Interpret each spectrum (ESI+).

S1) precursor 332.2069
vs (>70%)	97.065 [C6H9O+]
s (30-70%)	101.060 [C5H9O2+], 113.060 [C6H9O2+], 115.075 [C6H11O2+], 149.060 [C9H9O2+ (loss of C7H21NO4)]
m (10-30%)	55.055 [C4H7+], 57.034 [C3H5O+], 69.070 [C5H9+], 95.085 [C7H11+], 99.044 [C5H7O2+], 109.065 [C7H9O+], 111.081 [C7H11O+], 123.080, 131.071 [C6H11O3+]
ID: C16H30NO6+; most likely C16H26O6 as [M+NH4]+. No structure assigned. Elutes at 237 s.

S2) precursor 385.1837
vs (>70%)	123.042 [C5H8NaO2+], 137.058 [C6H10NaO2+], 255.120 [C11H20NaO5+ (loss of C6H10O3)]
s (30-70%)	123.081, 181.084 [C8H14NaO3+], 183.063 [C7H12NaO4+]
m (10-30%)	95.047 [C4H8NaO+], 97.065 [C6H9O+], 99.044 [C5H7O2+], 109.065 [C7H9O+], 121.063 [C6H10NaO+], 139.074 [C6H12NaO2+], 179.068 [C8H12NaO3+], 179.105 [C9H16NaO2+]
ID: C17H30NaO8+; most likely C17H30O8 as [M+Na]+. No structure assigned. Another ion of the same compound would help confirm this. Elutes at 241 s.

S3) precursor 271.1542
vs (>70%)	179.107 [C11H15O2+ (loss of C3H8O3)]
s (30-70%)	57.034 [C3H5O+], 97.065 [C6H9O+ (loss of C8H14O4)], 99.044 [C5H7O2+ (loss of C9H16O3)], 111.044 [C6H7O2+ (loss of C8H16O3)], 113.060 [C6H9O2+ (loss of C8H14O3)], 123.081
m (10-30%)	85.028 [C4H5O2+ (loss of C10H18O3)], 95.086 [C7H11+ (loss of C7H12O5)], 101.060 [C5H9O2+ (loss of C9H14O3)], 115.076 [C6H11O2+ (loss of C8H12O3)], 121.101 [C9H13+ (loss of C5H10O5)], 137.096 [C9H13O+ (loss of C5H10O4)], 167.106 [C10H15O2+ (loss of C4H8O3)]
ID: C14H23O5+; most likely C14H22O5 as [M+H]+. No structure assigned. Elutes at 239 s.

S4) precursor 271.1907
vs (>70%)	97.065 [C6H9O+ (loss of C9H18O3)], 109.101 [C8H13+ (loss of C7H14O4)], 149.133 [C11H17+ (loss of C4H10O4)]
s (30-70%)	95.086 [C7H11+ (loss of C8H16O4)], 99.044 [C5H7O2+ (loss of C10H20O2)], 111.044 [C6H7O2+ (loss of C9H20O2)], 115.076 [C6H11O2+ (loss of C9H16O2)], 123.081, 167.107 [C10H15O2+ (loss of C5H12O2)]
m (10-30%)	83.086 [C6H11+ (loss of C9H16O4)], 107.086 [C8H11+ (loss of C7H16O4)], 111.081 [C7H11O+ (loss of C8H16O3)], 113.060 [C6H9O2+ (loss of C9H18O2)], 179.107
ID: C15H27O4+; most likely C15H26O4 as [M+H]+. No structure assigned. Elutes at 246 s.

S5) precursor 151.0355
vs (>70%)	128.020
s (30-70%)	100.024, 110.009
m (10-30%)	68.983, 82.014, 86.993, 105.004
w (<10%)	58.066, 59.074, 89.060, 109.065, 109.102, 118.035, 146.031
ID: Probably not a sample metabolite as such: magnesium adduct ion, MgC5H7N2O2+. Elutes at 239 s.

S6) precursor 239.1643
vs (>70%)	123.081
m (10-30%)	101.060 [C5H9O2+ (loss of C9H14O)], 121.101 [C9H13+ (loss of C5H10O3)], 163.112 [C11H15O+ (loss of C3H8O2)]
w (<10%)	59.050 [C3H7O+ (loss of C11H16O2)], 105.034 [C7H5O+ (loss of C7H18O2)], 124.085, 139.112 [C9H15O+ (loss of C5H8O2)], 145.102, 149.060, 163.075, 181.123, 185.133, 203.144 [C14H19O+ (loss of 2 H2O)]
ID: C14H23O3+; most likely C14H22O3 as [M+H]+. No structure assigned. Elutes at 233 s.

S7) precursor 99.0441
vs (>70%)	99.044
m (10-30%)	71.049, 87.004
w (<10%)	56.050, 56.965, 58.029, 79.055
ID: Ion formula probably C5H7O2+. Elutes at 236 s.

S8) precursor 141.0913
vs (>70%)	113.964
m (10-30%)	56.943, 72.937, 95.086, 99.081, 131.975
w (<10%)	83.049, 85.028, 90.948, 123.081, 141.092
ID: C8H13O2+; most likely C8H12O2 as [M+H]+. No structure assigned. Much of the strong signal is not assigned to this ion. Elutes at 234 s.

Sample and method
Instrument: Q Exactive
Method: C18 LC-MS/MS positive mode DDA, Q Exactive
Run type: blank
Data set: phase 3 300 human teeth samples
Keywords: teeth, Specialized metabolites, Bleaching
